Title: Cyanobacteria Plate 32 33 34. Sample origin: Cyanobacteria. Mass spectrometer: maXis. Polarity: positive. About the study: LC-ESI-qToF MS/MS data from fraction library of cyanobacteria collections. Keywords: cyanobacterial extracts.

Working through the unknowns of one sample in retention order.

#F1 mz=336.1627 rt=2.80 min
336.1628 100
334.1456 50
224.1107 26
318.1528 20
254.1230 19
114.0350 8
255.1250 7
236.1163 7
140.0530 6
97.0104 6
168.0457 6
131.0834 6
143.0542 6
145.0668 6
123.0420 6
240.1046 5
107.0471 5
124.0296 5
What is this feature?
Tentative composition C18H26NO3S+. This scan alone may not settle the call.

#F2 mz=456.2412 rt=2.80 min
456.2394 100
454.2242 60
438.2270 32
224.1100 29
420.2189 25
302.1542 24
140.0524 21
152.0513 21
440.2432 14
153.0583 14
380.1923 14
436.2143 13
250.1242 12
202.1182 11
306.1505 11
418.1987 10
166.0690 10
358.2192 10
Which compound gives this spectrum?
Losses from the precursor: 2 H2O to 420.2189.

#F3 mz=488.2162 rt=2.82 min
372.2361 100 C19H34NO6+
390.2466 79 C23H36NO2S+
391.2509 33
373.2391 27
470.2053 24 C23H36NO5S2+
140.0530 11
488.2191 10
392.2435 10 C22H34NO5+
152.0532 9
471.2091 9
340.2097 8
486.2315 8
388.2293 7 C23H34NO2S+
485.2607 7
374.2348 7
105.0682 6
157.0966 6
168.0483 6
What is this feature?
Tentative composition C23H38NO6S2+.

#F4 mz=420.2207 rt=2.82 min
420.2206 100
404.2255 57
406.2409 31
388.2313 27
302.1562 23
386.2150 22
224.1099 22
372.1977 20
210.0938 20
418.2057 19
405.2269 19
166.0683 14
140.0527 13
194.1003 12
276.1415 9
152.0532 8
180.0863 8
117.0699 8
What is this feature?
Small ions: 117.0699 C9H9+.

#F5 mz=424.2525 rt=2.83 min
406.2422 100 C23H36NO3S+
424.2511 77 C23H38NO4S+ precursor
388.2312 75 C23H34NO2S+
422.2370 34
224.1100 24 C12H18NOS+
407.2448 23
210.0955 22 C11H16NOS+
404.2254 21
140.0533 18
389.2342 11
166.0698 9
97.0105 8 C5H5S+
278.1568 7 C16H24NOS+
356.2053 7 C22H30NOS+
152.0520 7
143.0852 6 C11H11+
105.0700 6 C8H9+
408.2352 6
Best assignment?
Ion C23H38NO4S+, likely [M+H]+ of C23H37NO4S; structure open.

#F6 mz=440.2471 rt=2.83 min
440.2465 100 C23H38NO5S+ precursor
422.2359 64 C23H36NO4S+
438.2294 58
140.0523 32
420.2205 28
390.2084 26 C22H32NO3S+
288.1417 26
404.2243 25 C23H34NO3S+
423.2377 24
302.1566 17
166.0685 13
421.2227 12
224.1108 12 C12H18NOS+
406.2375 10
276.1424 10 C16H22NOS+
306.1514 10 C17H24NO2S+
391.2113 9
180.0845 8 C10H14NS+
Which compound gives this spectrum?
Tentative composition C23H38NO5S+.

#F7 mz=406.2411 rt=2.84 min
406.2385 100 C23H36NO3S+ precursor
404.2234 41
388.2296 23 C23H34NO2S+
390.2092 15 C22H32NO3S+
140.0527 9
180.0825 9
388.1947 8
390.2461 7
307.1367 7 C17H23O3S+
386.2281 7
141.0541 6 C7H9O3+
389.2323 6
107.0858 6 C8H11+
105.0697 6 C8H9+
145.1004 6 C11H13+
386.1737 5
143.0858 5 C11H11+
239.1479 5 C14H23OS+
What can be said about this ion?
Tentative composition C23H36NO3S+.

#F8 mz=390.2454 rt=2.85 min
374.2142 100 C22H32NO2S+
390.2467 54 C23H36NO2S+ precursor
356.2045 36 C22H30NOS+
372.1988 19
372.2386 18
143.0886 17 C8H15S+
373.2386 14
374.2554 13
388.2318 11
358.2117 11
105.0707 11 C8H9+
166.0664 11
140.0518 10
375.2193 10
97.0105 9 C5H5S+
117.0691 9 C9H9+
149.0224 9
376.2281 9 C22H34NO2S+
What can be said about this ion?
Tentative composition C23H36NO2S+. This scan alone may not settle the call.

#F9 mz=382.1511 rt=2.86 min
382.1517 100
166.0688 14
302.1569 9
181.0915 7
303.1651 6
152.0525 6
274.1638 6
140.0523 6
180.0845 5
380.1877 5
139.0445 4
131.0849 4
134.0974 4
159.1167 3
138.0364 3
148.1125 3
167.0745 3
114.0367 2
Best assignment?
Tentative formulas, best first: C19H28NO3S2+ 0.49. Small ions: 159.1167 C12H15+, 148.1125 C10H14N+, 134.0974 C9H12N+, 131.0849 C10H11+.

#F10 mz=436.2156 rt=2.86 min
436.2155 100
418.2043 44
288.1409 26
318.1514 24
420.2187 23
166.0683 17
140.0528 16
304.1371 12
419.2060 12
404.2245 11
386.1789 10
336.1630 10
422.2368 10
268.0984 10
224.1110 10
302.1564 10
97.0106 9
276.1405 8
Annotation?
Tentative formulas, best first: C23H34NO5S+ 0.75. Top candidate: [M+H]+ of C23H33NO5S. Under C23H34NO5S+: assigned ions: 418.2043 C23H32NO4S+, 386.1789 C22H28NO3S+, 336.1630 C18H26NO3S+, 318.1514 C18H24NO2S+, 304.1371 C17H22NO2S+, 302.1564 C18H24NOS+, 288.1409 C17H22NOS+, 276.1405 C16H22NOS+, 268.0984 C13H18NO3S+, 224.1110 C12H18NOS+, 97.0106 C5H5S+. Losses from the precursor: H2O to 418.2043.

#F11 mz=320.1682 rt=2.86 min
320.1669 100 C18H26NO2S+ precursor
302.1574 71 C18H24NOS+
318.1522 48
303.1593 22
141.0350 11
187.1107 9 C13H15O+
159.1157 9 C12H15+
168.0471 9
192.0875 9
162.9738 8
152.0533 7
95.0483 7 C6H7O+
105.0686 7
131.0853 7 C10H11+
121.0664 7
143.0860 6 C11H11+
157.1004 6 C12H13+
169.0994 6
Identity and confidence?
Ion C18H26NO2S+, likely [M+H]+ of C18H25NO2S; structure open.

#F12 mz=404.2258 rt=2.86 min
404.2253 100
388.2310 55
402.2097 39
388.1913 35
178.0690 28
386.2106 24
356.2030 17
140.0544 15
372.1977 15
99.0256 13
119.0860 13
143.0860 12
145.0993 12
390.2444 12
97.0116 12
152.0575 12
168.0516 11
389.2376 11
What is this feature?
Losses from the precursor: CH4O to 372.1977. Small ions: 143.0860 C11H11+, 119.0860 C9H11+.

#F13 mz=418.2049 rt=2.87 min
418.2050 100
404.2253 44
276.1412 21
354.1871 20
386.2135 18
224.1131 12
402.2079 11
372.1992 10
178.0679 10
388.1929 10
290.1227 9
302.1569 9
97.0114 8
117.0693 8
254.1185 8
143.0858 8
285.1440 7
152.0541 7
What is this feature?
Losses from the precursor: CH2O to 388.1929, CH2O2 to 372.1992, CH2O2 + H2O to 354.1871. Small ions: 143.0858 C11H11+, 117.0693 C9H9+.

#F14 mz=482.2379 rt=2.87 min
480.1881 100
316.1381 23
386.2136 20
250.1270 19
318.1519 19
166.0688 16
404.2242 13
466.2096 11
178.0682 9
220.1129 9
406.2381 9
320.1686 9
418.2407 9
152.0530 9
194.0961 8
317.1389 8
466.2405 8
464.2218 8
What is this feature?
Unknown.

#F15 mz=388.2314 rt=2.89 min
388.2311 100 C23H34NO2S+ precursor
370.2202 49 C23H32NOS+
372.2352 45
356.2043 36 C22H30NOS+
178.0695 17
152.0525 11
105.0689 10 C8H9+
371.2223 9
97.0093 9
338.1943 9 C22H28NS+
218.0989 9 C13H16NS+
166.0670 9
140.0521 9
373.2401 8
358.2153 8
180.0827 8
143.0841 7
169.0997 7
What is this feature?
Tentative composition C23H34NO2S+.
Chance of each structure for C23H33NO2S [M+H]+: COc1cnc(C2CCC3C4CC=C5CC(O)CCC5(C)C4CCC23C)s1, p=38%; COc1csc(C2CCC3C4CC=C5CC(O)CCC5(C)C4CCC23C)n1, p=4%; something else, p=58%

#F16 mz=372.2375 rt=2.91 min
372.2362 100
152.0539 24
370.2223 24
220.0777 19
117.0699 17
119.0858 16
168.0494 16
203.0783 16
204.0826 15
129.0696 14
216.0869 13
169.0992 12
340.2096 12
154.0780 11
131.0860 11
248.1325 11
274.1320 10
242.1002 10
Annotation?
Tentative composition C23H34NOS+. Another ion of the same compound would help confirm this.

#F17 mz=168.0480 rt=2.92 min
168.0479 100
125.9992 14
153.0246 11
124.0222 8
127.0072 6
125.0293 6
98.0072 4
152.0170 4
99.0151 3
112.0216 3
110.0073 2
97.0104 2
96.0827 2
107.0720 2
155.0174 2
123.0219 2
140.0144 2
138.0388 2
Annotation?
Tentative composition C8H10NOS+. This scan alone may not settle the call.

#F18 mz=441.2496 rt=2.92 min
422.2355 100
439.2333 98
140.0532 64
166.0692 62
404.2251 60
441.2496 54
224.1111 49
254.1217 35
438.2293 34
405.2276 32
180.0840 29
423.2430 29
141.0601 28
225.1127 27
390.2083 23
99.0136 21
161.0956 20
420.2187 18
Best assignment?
Losses from the precursor: 2 H2O to 405.2276.

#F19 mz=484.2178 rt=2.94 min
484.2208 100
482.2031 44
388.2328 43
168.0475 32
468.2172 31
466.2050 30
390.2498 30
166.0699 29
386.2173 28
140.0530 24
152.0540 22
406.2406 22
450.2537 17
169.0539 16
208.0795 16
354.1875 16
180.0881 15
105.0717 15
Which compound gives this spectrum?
Losses from the precursor: H2O to 466.2050.

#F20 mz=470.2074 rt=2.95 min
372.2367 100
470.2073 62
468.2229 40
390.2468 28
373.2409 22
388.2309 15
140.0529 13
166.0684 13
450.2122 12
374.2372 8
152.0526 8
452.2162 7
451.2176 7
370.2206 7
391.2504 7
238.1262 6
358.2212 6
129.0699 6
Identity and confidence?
Small ions: 129.0699 C10H9+.

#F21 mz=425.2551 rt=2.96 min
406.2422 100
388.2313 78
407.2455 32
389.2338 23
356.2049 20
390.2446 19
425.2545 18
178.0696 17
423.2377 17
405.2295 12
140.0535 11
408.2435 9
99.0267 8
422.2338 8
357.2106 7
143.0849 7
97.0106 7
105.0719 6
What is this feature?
Small ions: 143.0849 C11H11+.

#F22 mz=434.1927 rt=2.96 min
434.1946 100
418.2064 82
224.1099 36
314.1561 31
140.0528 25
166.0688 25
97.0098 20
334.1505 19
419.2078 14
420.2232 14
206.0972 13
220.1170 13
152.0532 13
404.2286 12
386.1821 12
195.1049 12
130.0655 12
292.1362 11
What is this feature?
Small ions: 130.0655 C9H8N+.

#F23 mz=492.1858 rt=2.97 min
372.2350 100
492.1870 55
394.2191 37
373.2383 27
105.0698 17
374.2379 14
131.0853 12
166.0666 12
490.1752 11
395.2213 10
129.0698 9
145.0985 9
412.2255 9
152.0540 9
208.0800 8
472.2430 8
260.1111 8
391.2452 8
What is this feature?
Small ions: 131.0853 C10H11+, 129.0698 C10H9+, 105.0698 C8H9+.

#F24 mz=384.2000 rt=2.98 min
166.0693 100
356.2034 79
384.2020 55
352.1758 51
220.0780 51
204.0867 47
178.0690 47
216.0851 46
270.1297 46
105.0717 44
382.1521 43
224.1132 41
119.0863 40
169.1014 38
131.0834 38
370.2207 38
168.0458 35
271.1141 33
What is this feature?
Losses from the precursor: CO to 356.2034. Small ions: 169.1014 C13H13+, 119.0863 C9H11+.

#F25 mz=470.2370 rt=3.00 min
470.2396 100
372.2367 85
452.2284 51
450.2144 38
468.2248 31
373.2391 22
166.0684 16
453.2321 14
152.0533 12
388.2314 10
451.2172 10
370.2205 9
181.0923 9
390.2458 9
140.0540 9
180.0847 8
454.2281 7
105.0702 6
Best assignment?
Small ions: 105.0702 C8H9+.
